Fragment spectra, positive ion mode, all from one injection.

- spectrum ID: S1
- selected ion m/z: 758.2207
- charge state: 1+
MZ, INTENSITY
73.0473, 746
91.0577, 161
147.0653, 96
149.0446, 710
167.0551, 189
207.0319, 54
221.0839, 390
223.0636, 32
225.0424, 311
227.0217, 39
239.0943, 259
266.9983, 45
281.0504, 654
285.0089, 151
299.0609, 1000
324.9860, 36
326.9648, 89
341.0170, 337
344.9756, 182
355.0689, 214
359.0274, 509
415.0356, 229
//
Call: Fragments with one fitting formula: 149.0446 C5H9O5+, 147.0653 C6H11O4+. Formula: undetermined. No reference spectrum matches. It comes off at 13.6 min. Collision energy 30.

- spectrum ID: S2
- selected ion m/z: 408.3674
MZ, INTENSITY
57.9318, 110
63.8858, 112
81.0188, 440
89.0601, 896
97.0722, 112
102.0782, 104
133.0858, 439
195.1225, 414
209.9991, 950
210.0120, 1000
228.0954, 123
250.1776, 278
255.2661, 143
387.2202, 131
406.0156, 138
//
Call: Best ion formula, uncertain: C22H50NO5+. The call may need more than this one scan. Some main peaks are unassigned, so the spectrum may be mixed. It comes off at 13.6 min. Collision energy 30.

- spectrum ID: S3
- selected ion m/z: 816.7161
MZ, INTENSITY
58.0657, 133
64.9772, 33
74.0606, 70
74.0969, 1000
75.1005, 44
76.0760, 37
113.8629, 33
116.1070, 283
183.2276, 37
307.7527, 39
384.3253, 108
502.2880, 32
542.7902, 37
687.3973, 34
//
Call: Fragments with one fitting formula: 116.1070 C6H14NO+, 74.0969 C4H12N+, 74.0606 C3H8NO+. Formula: undetermined. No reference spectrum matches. It comes off at 13.6 min. Collision energy 30.

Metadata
Instrument: Thermo Q Exactive HF-X Orbitrap
Preparation in this study: Plasma fractionated by FPLC (Superose 6); lipids extracted with MTBE/methanol/water with SPLASH internal standard; reversed-phase C30 LC-MS, Q Exactive HF-X, polarity switching, 200-1400 m/z.
Method: reversed phase C30, polarity switching
Run type: pooled QC
Run details: chromatography: Reversed phase; Thermo Accucore C30 (150 x 2.1 mm, 2.6 µm); sec fraction: QC Pool; material: Blood (plasma)
Data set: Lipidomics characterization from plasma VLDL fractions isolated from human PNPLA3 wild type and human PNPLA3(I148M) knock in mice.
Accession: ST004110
